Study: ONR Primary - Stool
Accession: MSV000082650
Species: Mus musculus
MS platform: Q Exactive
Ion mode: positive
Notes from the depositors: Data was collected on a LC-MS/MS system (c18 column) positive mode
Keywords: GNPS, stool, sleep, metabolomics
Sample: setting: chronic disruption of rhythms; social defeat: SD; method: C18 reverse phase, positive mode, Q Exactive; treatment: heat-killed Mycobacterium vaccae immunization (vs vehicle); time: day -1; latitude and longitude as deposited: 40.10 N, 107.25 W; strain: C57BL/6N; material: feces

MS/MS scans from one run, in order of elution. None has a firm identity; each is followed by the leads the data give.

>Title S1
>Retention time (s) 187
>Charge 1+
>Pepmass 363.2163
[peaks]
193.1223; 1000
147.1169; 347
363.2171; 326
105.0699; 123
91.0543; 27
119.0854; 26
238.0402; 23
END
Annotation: Ion C21H31O5+, likely [M+H]+ of C21H30O5; structure open.
Assigned peaks: 363.2171 C21H31O5+ (precursor) | 193.1223 C12H17O2+ (loss of C9H14O3) | 147.1169 C11H15+ | 105.0699 C8H9+

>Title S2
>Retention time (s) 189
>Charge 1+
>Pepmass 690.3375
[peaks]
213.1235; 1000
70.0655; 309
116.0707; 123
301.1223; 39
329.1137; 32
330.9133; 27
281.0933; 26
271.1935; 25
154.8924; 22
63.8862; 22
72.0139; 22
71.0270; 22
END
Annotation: Tentative composition C30H52N5O11S+. A better scan would help confirm this.
Assigned peaks: 213.1235 C10H17N2O3+ | 116.0707 C5H10NO2+ | 70.0655 C4H8N+

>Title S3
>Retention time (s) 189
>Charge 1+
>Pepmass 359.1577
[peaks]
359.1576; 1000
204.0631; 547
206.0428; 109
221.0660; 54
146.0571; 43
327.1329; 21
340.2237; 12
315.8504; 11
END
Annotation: Tentative composition C17H24N2NaO5+.
Assigned peaks: 359.1576 C17H24N2NaO5+ (precursor) | 206.0428 C8H9NNaO4+ (loss of C9H15NO) | 204.0631 C9H11NNaO3+ (loss of C8H13NO2) | 146.0571 C7H9NNaO+

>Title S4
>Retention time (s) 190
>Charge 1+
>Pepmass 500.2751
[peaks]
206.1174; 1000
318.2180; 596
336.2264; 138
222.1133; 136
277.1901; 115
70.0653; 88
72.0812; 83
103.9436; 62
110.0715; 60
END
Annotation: Ion C27H38N3O6+, likely [M+H]+ of C27H37N3O6; structure open.
Structure candidates for C27H37N3O6 [M+H]+, most likely first: 10% CC(=O)NCCCCN(CCCNC(=O)CCc1ccc(O)cc1)C(=O)CCc1ccc(O)c(O)c1 (in silico) | 6% CC(=O)NCCCCN(CCCNC(=O)CCc1ccc(O)cc1)C(=O)C(O)Cc1ccc(O)cc1 (in silico) | 84% not listed
Assigned peaks: 318.2180 C18H28N3O2+ (loss of C9H10O4) | 277.1901 C16H25N2O2+ | 222.1133 C12H16NO3+ | 206.1174 C12H16NO2+ | 110.0715 C5H8N3+ | 72.0812 C4H10N+ | 70.0653 C4H8N+

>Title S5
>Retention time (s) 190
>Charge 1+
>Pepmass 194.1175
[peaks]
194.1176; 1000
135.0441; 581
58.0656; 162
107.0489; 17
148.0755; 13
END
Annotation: Tentatively (4-carboxyphenyl)methyl-trimethylazanium, C[N+](C)(C)Cc1ccc(C(=O)O)cc1 (C11H16NO2, [M]+).
Structure candidates for C11H16NO2 [M]+, most likely first: 58% (4-carboxyphenyl)methyl-trimethylazanium, C[N+](C)(C)Cc1ccc(C(=O)O)cc1 | 6% (3-carboxyphenyl)methyl-trimethylazanium, C[N+](C)(C)Cc1cccc(C(=O)O)c1 | 36% not listed
Assigned peaks: 194.1176 C11H16NO2+ (precursor) | 135.0441 C8H7O2+ (loss of C3H9N) | 58.0656 C3H8N+ (loss of C8H8O2)

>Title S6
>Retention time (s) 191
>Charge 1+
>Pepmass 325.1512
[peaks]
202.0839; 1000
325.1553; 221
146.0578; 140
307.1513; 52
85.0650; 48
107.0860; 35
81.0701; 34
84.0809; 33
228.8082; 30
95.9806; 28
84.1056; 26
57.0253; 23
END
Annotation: The ion is C17H22N2NaO3+. A better scan would help confirm this.
Assigned peaks: 325.1553 C17H22N2NaO3+ (precursor) | 202.0839 C10H13NNaO2+ (loss of C7H9NO) | 146.0578 C7H9NNaO+ (loss of C10H13NO2) | 85.0650 C5H9O+

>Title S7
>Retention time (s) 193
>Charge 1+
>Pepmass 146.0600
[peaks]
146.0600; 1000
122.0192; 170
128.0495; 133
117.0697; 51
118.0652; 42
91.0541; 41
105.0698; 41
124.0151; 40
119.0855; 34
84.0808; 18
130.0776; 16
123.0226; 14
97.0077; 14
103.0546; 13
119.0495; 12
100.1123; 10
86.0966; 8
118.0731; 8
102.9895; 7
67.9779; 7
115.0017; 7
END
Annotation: The ion is C9H8NO+.

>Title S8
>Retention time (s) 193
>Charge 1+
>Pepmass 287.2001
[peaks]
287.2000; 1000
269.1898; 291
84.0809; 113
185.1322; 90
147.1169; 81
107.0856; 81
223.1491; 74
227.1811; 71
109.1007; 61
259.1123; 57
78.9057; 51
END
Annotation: Mass differences fit H2O to 269.1898. Fragments with one fitting formula: 147.1169 C11H15+, 109.1007 C8H13+, 107.0856 C8H11+, 84.0809 C5H10N+.

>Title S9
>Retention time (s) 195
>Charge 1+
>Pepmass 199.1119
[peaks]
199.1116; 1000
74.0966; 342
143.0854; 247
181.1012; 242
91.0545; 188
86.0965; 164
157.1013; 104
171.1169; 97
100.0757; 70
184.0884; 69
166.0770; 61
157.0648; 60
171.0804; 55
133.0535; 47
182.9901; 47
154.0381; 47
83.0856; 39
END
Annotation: Mass differences fit H2O to 181.1012, CO to 171.1169, C2H2O to 157.1013, C3H6 to 157.0648. Fragments with one fitting formula: 171.1169 C13H15+, 157.1013 C12H13+, 143.0854 C11H11+, 91.0545 C7H7+, 74.0966 C4H12N+.

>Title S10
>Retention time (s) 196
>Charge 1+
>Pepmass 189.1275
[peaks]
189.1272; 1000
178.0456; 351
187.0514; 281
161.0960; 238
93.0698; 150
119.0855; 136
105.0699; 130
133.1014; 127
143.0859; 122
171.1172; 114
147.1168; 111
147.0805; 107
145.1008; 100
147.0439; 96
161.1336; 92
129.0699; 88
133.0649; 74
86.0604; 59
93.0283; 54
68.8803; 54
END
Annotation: The ion is C13H17O+.
Assigned peaks: 189.1272 C13H17O+ (precursor) | 171.1172 C13H15+ (loss of H2O) | 161.0960 C11H13O+ (loss of C2H4) | 147.1168 C11H15+ (loss of C2H2O) | 147.0805 C10H11O+ (loss of C3H6) | 145.1008 C11H13+ (loss of C2H4O) | 143.0859 C11H11+ (loss of C2H6O) | 133.1014 C10H13+ (loss of C3H4O) | 133.0649 C9H9O+ (loss of C4H8) | 129.0699 C10H9+ (loss of C3H8O) | 119.0855 C9H11+ (loss of C4H6O) | 105.0699 C8H9+ (loss of C5H8O) | 93.0698 C7H9+ (loss of C6H8O)

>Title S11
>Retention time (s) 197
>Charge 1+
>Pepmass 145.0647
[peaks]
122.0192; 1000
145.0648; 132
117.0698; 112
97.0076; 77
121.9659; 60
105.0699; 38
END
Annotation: The ion is C10H9O+. A better scan would help confirm this. Much of the strong signal is not assigned to this ion.

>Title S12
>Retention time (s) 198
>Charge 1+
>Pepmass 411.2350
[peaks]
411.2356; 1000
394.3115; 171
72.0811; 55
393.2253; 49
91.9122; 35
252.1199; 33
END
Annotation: Tentative composition C20H36NaO7+. A better scan would help confirm this.

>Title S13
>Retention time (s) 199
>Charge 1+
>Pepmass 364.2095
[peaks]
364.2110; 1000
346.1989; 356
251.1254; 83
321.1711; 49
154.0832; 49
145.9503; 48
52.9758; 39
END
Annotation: Ion C18H31NNaO5+, likely [M+Na]+ of C18H31NO5; structure open.
Assigned peaks: 364.2110 C18H31NNaO5+ (precursor) | 346.1989 C18H29NNaO4+ (loss of H2O) | 251.1254 C12H20NaO4+ (loss of C6H11NO) | 154.0832 C6H13NNaO2+

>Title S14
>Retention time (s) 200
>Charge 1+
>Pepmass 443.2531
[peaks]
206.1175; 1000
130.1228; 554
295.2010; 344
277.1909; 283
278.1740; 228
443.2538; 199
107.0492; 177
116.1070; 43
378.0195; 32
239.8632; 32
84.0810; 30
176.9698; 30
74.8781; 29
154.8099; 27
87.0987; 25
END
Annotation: Ion C25H35N2O5+, likely [M+H]+ of C25H34N2O5; structure open.
Structure candidates for C25H34N2O5 [M+H]+, most likely first: 18% O=C(CCc1ccc(O)cc1)NCCCN(CCCCO)C(=O)CCc1ccc(O)cc1 (in silico) | 82% not listed
Assigned peaks: 443.2538 C25H35N2O5+ (precursor) | 295.2010 C16H27N2O3+ (loss of C9H8O2) | 278.1740 C16H24NO3+ (loss of C9H11NO2) | 277.1909 C16H25N2O2+ (loss of C9H10O3) | 206.1175 C12H16NO2+ | 130.1228 C7H16NO+ | 116.1070 C6H14NO+ | 107.0492 C7H7O+

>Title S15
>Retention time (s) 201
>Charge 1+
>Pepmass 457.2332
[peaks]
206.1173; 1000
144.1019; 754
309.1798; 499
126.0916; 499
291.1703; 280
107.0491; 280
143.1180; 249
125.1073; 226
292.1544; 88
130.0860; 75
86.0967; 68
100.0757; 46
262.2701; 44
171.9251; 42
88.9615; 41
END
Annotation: Tentative composition C25H33N2O6+.
Structure candidates for C25H32N2O6 [M+H]+, most likely first: 12% O=C(O)CCCN(CCCNC(=O)CCc1ccc(O)cc1)C(=O)CCc1ccc(O)cc1 (in silico) | 88% not listed
Assigned peaks: 309.1798 C16H25N2O4+ (loss of C9H8O2) | 292.1544 C16H22NO4+ (loss of C9H11NO2) | 291.1703 C16H23N2O3+ (loss of C9H10O3) | 206.1173 C12H16NO2+ | 144.1019 C7H14NO2+ | 143.1180 C7H15N2O+ | 130.0860 C6H12NO2+ | 126.0916 C7H12NO+ | 125.1073 C7H13N2+ | 107.0491 C7H7O+ | 100.0757 C5H10NO+ | 86.0967 C5H12N+

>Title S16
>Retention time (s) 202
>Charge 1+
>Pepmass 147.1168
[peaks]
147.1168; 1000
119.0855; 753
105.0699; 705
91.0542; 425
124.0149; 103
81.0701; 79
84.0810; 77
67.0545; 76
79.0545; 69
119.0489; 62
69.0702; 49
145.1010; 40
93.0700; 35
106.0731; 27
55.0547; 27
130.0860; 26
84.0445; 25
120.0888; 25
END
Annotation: Mass differences fit C2H4 to 119.0855, C3H6 to 105.0699, C4H8 to 91.0542. Fragments with one fitting formula: 145.1010 C11H13+, 119.0855 C9H11+, 105.0699 C8H9+, 91.0542 C7H7+, 81.0701 C6H9+, 79.0545 C6H7+, 69.0702 C5H9+, 67.0545 C5H7+.

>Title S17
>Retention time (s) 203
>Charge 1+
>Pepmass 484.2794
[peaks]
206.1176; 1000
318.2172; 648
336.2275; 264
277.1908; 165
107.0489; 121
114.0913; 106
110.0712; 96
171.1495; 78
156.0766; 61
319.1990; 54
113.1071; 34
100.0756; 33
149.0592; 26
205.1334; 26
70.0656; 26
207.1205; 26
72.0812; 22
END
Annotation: Tentatively CC(=O)NCCCCN(CCCNC(=O)CCc1ccc(O)cc1)C(=O)CCc1ccc(O)cc1 (C27H37N3O5, [M+H]+). Likely class: Phenols.
Structure candidates for C27H37N3O5 [M+H]+, most likely first: 66% CC(=O)NCCCCN(CCCNC(=O)CCc1ccc(O)cc1)C(=O)CCc1ccc(O)cc1 | 34% not listed
Assigned peaks: 336.2275 C18H30N3O3+ (loss of C9H8O2) | 318.2172 C18H28N3O2+ (loss of C9H10O3) | 277.1908 C16H25N2O2+ | 206.1176 C12H16NO2+ | 171.1495 C9H19N2O+ | 156.0766 C6H10N3O2+ | 114.0913 C6H12NO+ | 110.0712 C5H8N3+ | 107.0489 C7H7O+

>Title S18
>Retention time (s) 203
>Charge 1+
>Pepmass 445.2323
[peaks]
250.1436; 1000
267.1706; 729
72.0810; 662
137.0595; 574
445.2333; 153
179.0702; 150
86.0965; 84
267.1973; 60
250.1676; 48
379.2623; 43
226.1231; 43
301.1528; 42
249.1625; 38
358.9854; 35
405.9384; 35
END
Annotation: Tentatively JBIR-94, COc1cc(CCC(=O)NCCCCNC(=O)CCc2ccc(O)c(OC)c2)ccc1O (C24H32N2O6, [M+H]+). Likely class: Phenols.
Structure candidates for C24H32N2O6 [M+H]+, most likely first: 69% JBIR-94, COc1cc(CCC(=O)NCCCCNC(=O)CCc2ccc(O)c(OC)c2)ccc1O | 31% not listed
Assigned peaks: 445.2333 C24H33N2O6+ (precursor) | 267.1706 C14H23N2O3+ (loss of C10H10O3) | 250.1436 C14H20NO3+ (loss of C10H13NO3) | 226.1231 C15H16NO+ | 179.0702 C10H11O3+ | 137.0595 C8H9O2+ | 86.0965 C5H12N+ | 72.0810 C4H10N+

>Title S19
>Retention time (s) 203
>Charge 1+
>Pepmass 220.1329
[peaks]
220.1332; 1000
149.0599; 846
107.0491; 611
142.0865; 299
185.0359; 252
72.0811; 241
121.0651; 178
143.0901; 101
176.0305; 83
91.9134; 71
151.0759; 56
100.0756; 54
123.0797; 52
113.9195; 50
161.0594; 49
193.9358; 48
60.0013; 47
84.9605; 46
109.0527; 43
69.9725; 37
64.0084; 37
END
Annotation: Ion C13H18NO2+, likely [M+H]+ of C13H17NO2; structure open.
Assigned peaks: 220.1332 C13H18NO2+ (precursor) | 161.0594 C10H9O2+ (loss of C3H9N) | 151.0759 C9H11O2+ (loss of C4H7N) | 149.0599 C9H9O2+ (loss of C4H9N) | 142.0865 C7H12NO2+ (loss of C6H6) | 123.0797 C8H11O+ (loss of C5H7NO) | 121.0651 C8H9O+ (loss of C5H9NO) | 107.0491 C7H7O+ (loss of C6H11NO) | 100.0756 C5H10NO+ (loss of C8H8O) | 72.0811 C4H10N+ (loss of C9H8O2)
